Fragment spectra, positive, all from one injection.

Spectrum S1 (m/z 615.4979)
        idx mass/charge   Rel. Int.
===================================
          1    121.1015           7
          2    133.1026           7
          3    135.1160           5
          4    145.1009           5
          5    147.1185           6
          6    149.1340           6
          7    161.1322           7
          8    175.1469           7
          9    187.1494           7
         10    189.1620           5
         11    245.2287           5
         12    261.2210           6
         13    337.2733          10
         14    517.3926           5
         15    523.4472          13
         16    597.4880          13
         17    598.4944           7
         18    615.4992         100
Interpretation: Composition C39H67O5+; not identified further. Retention time: 9.1 min.

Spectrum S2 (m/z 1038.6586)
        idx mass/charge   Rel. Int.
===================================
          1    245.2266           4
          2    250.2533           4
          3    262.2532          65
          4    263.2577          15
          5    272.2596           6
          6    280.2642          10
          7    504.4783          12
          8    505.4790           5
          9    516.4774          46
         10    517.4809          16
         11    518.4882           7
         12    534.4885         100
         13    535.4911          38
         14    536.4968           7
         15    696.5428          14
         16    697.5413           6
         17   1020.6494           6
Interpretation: Likely formula C52H95NO19 ([M+H]+, ion C52H96NO19+). Retention time: 9.3 min.

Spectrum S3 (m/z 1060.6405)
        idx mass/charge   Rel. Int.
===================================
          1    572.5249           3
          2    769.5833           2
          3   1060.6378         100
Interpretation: Best ion formula, uncertain: C52H95NNaO19+. Another ion of the same compound would help confirm this. Retention time: 9.3 min.

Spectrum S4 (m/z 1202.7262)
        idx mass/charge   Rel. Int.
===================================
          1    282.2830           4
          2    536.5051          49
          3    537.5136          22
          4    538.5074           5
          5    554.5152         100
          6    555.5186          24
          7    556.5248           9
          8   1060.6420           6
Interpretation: Best ion formula, uncertain: C58H108NO24+. Much of the strong signal is not assigned to this ion. Retention time: 9.3 min.

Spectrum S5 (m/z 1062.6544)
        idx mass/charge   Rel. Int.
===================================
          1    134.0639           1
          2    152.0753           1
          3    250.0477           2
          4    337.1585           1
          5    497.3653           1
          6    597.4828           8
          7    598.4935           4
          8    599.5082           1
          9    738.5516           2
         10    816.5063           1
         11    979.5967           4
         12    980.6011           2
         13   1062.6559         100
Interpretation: Likely formula C52H97NO19 ([M+Na]+, ion C52H97NNaO19+). Another ion of the same compound would help confirm this. Estimated probability 0.72. Retention time: 9.5 min.
Fragment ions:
- 337.1585 C25H21O+
- 497.3653 C35H47NO+•
- 598.4935 C37H67NaO4+•
- 816.5063 C40H75NNaO14+
- 1062.6559 C52H97NNaO19+ precursor

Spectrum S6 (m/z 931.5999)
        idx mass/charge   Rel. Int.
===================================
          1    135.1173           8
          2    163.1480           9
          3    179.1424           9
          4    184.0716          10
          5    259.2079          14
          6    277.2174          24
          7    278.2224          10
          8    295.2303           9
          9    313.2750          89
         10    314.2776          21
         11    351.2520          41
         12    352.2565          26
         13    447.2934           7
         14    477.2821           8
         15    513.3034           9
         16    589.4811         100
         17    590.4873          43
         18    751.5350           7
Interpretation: Small ions: 163.1480 C12H19+, 135.1173 C10H15+. Retention time: 9.5 min.

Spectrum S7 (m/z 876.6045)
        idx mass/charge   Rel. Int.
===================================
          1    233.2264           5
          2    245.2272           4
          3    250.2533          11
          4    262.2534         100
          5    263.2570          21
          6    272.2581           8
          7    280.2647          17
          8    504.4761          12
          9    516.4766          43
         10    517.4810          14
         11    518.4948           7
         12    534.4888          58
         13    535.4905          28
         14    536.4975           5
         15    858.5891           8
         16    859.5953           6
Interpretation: Tentatively the lipid Hex2Cer 34:2;O3 (C46H85NO14, [M+H]+). Estimated probability 0.68. Retention time: 9.5 min.
Fragment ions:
- 233.2264 C17H29+
- 245.2272 C18H29+
- 250.2533 C17H32N+
- 262.2534 C18H32N+
- 272.2581 C16H34NO2+
- 504.4761 C33H62NO2+
- 516.4766 C34H62NO2+
- 518.4948 C34H64NO2+
- 534.4888 C34H64NO3+

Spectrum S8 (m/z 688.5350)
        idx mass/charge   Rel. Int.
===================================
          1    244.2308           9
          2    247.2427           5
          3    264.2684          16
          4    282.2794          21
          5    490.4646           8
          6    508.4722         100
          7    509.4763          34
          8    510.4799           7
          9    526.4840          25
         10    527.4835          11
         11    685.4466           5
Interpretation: Tentatively the lipid HexCer 32:1;O3 (C38H73NO9, [M+H]+). Estimated probability 0.55. Retention time: 9.5 min.
Fragment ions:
- 247.2427 C18H31+
- 264.2684 C18H34N+
- 282.2794 C18H36NO+
- 508.4722 C32H62NO3+
- 526.4840 C32H64NO4+
- 527.4835 C36H63O2+

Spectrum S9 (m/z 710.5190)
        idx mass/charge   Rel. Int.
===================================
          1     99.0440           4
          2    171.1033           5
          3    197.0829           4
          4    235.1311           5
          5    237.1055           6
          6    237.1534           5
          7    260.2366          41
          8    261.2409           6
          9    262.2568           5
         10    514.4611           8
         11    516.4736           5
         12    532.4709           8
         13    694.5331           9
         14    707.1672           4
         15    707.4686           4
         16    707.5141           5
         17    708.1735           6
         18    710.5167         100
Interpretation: Tentatively the lipid HexCer 32:1;O3 (C38H73NO9, [M+Na]+). Another ion of the same compound would help confirm this. Estimated probability 0.51. Retention time: 9.5 min.
Fragment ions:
- 99.0440 C5H7O2+
- 235.1311 C12H20NaO3+
- 260.2366 C18H30N+
- 514.4611 C32H61NNaO2+
- 516.4736 C32H63NNaO2+
- 710.5167 C38H73NNaO9+ precursor

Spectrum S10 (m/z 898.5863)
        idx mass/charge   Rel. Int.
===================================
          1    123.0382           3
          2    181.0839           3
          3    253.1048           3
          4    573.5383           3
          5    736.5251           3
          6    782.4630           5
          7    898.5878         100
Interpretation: Composition C46H85NNaO14+; not identified further. Likely class: Sphingolipids. Another ion of the same compound would help confirm this. Estimated probability 0.94. Retention time: 9.5 min.
Fragment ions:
- 181.0839 C8H14NaO3+
- 253.1048 C11H18NaO5+
- 898.5878 C46H85NNaO14+ precursor

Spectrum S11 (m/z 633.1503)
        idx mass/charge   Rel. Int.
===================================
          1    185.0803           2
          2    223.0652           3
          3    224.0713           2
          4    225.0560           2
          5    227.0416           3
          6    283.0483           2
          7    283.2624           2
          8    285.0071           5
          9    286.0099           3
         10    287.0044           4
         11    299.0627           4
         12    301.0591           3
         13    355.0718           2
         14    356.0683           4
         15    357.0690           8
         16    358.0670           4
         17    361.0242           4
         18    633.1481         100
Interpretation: Reads as siloxane background ion. This scan alone may not settle the call. Estimated probability 0.93. Retention time: 9.6 min.

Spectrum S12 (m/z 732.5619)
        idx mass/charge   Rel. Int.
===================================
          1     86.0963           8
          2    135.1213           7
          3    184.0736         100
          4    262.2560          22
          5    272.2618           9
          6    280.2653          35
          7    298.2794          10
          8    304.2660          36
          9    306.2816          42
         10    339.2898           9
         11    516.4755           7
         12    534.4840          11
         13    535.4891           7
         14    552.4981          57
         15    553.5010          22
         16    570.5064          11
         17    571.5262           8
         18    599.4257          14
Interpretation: Losses from the precursor: C6H12O6 to 552.4981. Small ions: 86.0963 C5H12N+. Retention time: 9.6 min.

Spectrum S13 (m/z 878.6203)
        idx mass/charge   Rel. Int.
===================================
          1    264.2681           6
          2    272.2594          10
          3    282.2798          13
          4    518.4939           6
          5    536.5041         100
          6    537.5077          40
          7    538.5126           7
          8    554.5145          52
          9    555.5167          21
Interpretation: Tentatively the lipid Hex2Cer 34:1;O3 (C46H87NO14, [M+H]+). Estimated probability 0.74. Retention time: 9.7 min.
Fragment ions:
- 264.2681 C18H34N+
- 272.2594 C16H34NO2+
- 282.2798 C18H36NO+
- 518.4939 C34H64NO2+
- 536.5041 C34H66NO3+
- 554.5145 C34H68NO4+

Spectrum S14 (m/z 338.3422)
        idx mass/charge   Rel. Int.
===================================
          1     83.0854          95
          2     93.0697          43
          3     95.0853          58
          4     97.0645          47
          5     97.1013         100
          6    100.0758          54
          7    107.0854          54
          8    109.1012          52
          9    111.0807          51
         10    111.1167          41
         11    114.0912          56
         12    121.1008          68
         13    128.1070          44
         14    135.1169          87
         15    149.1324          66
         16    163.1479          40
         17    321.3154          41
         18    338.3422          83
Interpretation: Likely formula C22H43NO ([M+H]+, ion C22H44NO+). Likely class: Fatty Acyls. Estimated probability 0.97. Retention time: 9.7 min.
Fragment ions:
- 83.0854 C6H11+
- 93.0697 C7H9+
- 95.0853 C7H11+
- 97.0645 C6H9O+
- 97.1013 C7H13+
- 100.0758 C5H10NO+
- 107.0854 C8H11+
- 109.1012 C8H13+
- 111.0807 C7H11O+
- 111.1167 C8H15+
- 114.0912 C6H12NO+
- 121.1008 C9H13+
- 128.1070 C7H14NO+
- 135.1169 C10H15+
- 149.1324 C11H17+
- 163.1479 C12H19+
- 321.3154 C22H41O+
- 338.3422 C22H44NO+ precursor

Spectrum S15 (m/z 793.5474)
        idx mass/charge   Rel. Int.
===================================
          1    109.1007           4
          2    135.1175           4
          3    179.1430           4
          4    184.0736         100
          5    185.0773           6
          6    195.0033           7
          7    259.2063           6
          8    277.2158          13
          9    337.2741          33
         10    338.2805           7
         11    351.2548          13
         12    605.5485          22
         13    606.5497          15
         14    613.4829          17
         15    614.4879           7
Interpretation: Best ion formula, uncertain: C44H78N2O8P+. This scan alone may not settle the call. Estimated probability 0.74. Retention time: 9.8 min.
Fragment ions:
- 109.1007 C8H13+
- 135.1175 C10H15+
- 179.1430 C12H19O+
- 184.0736 C5H15NO4P+
- 259.2063 C18H27O+
- 277.2158 C18H29O2+
- 337.2741 C21H37O3+
- 351.2548 C24H33NO+•
- 613.4829 C39H65O5+

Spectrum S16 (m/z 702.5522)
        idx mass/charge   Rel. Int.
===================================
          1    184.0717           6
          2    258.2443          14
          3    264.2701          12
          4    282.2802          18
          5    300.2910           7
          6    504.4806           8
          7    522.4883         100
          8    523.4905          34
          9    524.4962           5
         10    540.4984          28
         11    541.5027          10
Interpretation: Likely the lipid HexCer 33:1;O3 (C39H75NO9, [M+H]+). This scan alone may not settle the call. Estimated probability 0.71. Retention time: 9.8 min.
Fragment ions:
- 282.2802 C18H36NO+
- 522.4883 C33H64NO3+
- 540.4984 C33H66NO4+

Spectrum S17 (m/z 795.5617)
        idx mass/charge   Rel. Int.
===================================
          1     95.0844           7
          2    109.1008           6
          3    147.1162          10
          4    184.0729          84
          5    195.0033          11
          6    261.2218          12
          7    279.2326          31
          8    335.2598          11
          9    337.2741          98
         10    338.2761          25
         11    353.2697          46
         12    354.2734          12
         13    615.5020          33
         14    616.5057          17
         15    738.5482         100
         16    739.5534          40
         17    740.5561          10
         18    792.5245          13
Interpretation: Small ions: 109.1008 C8H13+. Retention time: 10.1 min.

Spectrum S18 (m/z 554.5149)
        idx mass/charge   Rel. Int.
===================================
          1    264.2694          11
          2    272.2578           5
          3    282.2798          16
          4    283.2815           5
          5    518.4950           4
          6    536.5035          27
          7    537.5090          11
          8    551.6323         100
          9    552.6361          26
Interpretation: Composition C34H68NO4+; not identified further. Much of the strong signal is not assigned to this ion. Retention time: 10.1 min.

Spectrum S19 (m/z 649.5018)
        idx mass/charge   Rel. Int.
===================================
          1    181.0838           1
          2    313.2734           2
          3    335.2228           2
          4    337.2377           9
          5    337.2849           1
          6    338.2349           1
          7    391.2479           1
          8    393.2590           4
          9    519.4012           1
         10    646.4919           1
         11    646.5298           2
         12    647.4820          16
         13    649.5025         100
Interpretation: Best ion formula, uncertain: C37H70NaO7+. This scan alone may not settle the call. Retention time: 10.3 min.

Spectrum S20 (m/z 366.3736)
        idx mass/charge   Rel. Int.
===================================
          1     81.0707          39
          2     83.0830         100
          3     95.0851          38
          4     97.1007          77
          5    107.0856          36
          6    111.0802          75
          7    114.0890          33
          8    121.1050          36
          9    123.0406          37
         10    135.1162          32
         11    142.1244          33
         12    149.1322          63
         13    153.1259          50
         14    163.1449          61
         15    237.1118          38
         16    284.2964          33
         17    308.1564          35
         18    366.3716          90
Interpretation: Likely formula C24H47NO ([M+H]+, ion C24H48NO+). Retention time: 10.3 min.

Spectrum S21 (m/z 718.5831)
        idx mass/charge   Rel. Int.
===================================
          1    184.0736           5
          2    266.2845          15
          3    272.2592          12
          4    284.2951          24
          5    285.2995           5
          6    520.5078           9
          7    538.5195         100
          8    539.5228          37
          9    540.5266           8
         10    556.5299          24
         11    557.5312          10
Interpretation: Likely the lipid HexCer 34:0;O3 (C40H79NO9, [M+H]+). Estimated probability 0.77. Retention time: 10.4 min.
Fragment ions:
- 266.2845 C18H36N+
- 272.2592 C16H34NO2+
- 284.2951 C18H38NO+
- 520.5078 C34H66NO2+
- 538.5195 C34H68NO3+
- 556.5299 C34H70NO4+

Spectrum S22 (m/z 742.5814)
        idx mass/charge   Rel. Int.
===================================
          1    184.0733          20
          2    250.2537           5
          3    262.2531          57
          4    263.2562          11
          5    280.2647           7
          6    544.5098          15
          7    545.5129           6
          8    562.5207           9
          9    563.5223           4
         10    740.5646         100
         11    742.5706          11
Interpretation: Composition C42H80NO9+; not identified further. Retention time: 10.4 min.

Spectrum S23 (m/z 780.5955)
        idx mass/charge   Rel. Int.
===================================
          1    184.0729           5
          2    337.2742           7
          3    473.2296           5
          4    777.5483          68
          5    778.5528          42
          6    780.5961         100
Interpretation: Best ion formula, uncertain: C43H83NNaO9+. Another ion of the same compound would help confirm this. Retention time: 10.9 min.

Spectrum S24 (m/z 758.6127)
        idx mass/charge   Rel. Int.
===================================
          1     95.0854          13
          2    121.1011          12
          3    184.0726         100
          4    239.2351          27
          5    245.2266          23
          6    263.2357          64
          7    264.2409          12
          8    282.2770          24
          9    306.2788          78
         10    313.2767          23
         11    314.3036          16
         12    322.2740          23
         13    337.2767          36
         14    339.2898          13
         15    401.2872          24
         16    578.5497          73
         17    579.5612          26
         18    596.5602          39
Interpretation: Losses from the precursor: C6H10O5 to 596.5602, C6H12O6 to 578.5497. Small ions: 121.1011 C9H13+, 95.0854 C7H11+. Retention time: 10.9 min.

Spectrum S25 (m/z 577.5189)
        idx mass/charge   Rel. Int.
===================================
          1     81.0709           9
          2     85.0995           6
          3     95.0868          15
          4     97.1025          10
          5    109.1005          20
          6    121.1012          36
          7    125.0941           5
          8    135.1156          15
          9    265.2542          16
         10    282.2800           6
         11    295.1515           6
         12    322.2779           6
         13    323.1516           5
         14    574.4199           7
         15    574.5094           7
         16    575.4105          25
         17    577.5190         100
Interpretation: Composition C37H69O4+; not identified further. Retention time: 11.0 min.

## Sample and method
Source given for the study: food metagenome
Instrument: maXis
Preparation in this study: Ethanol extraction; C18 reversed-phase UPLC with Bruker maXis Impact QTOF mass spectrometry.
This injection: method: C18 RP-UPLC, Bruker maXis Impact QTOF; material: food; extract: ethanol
Data set: ONR - Human Diet - QTOF
Keywords: food
